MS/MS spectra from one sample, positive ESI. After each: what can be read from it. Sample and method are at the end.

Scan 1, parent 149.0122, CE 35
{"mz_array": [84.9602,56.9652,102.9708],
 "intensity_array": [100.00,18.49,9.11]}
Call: Likely calcium adduct ion: CaC3H9O4+. It comes off at 8.6 min.

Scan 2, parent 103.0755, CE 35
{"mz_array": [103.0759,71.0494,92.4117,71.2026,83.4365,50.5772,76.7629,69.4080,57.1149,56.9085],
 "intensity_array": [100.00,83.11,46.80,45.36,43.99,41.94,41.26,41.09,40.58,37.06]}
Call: The ion is C5H11O2+. Much of the strong signal is not assigned to this ion. It comes off at 8.7 min.

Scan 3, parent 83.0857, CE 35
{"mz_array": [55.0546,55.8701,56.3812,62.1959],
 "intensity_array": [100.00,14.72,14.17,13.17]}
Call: The ion is C6H11+. This scan alone may not settle the call. It comes off at 8.6 min.
Structure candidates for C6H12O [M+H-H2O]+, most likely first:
- 1-hexen-3-ol, C=CC(O)CCC (0.14)
- 3-Hexen-1-ol, CCC=CCCO (0.06)
- Cyclohexanol, OC1CCCCC1 (0.04)
- 3-Methyl-1-penten-3-ol, C=CC(C)(O)CC (0.04)
- other (0.72)
Annotated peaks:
- 55.0546 = C4H7+

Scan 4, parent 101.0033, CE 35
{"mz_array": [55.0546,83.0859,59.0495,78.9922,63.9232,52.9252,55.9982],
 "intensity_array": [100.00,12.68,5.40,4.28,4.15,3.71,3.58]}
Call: The ion is C2H6NaOS+. Another ion of the same compound would help confirm this. Much of the strong signal is not assigned to this ion. The spectrum may be mixed. It comes off at 8.6 min.

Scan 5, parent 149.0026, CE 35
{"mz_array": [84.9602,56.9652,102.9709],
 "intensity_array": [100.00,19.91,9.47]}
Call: Likely inorganic or metal-containing ion. The spectrum may be mixed. It comes off at 8.5 min.

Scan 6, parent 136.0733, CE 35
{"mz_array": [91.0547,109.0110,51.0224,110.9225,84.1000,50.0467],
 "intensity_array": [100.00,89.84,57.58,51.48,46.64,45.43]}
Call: The ion is C6H11NNaO+. Another ion of the same compound would help confirm this. It comes off at 8.6 min.

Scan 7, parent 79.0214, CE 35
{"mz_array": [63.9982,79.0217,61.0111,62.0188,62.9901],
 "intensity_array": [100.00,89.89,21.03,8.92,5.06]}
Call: [M+H]+ of C2H6OS, probably Dimethyl sulfoxide, C[S+](C)[O-]. This scan alone may not settle the call. It comes off at 8.6 min.
Structure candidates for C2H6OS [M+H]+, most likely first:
- Dimethyl sulfoxide, C[S+](C)[O-] (0.84)
- other (0.16)
Annotated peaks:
- 61.0111 = C2H5S+
- 62.9901 = CH3OS+
- 79.0217 = C2H7OS+ (precursor)

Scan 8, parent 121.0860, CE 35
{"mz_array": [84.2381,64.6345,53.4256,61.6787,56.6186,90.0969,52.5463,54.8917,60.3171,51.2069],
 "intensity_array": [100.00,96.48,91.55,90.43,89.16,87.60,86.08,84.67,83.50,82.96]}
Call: The ion is C5H13O3+. Another ion of the same compound would help confirm this. Much of the strong signal is not assigned to this ion. The spectrum may be mixed. It comes off at 8.6 min.

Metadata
Organism or sample type: Vibrio cholerae
Acquired on: Thermo Fusion Orbitrap
Material: bacterial cells
Strain: N16961 background
Method: rp pos
Study: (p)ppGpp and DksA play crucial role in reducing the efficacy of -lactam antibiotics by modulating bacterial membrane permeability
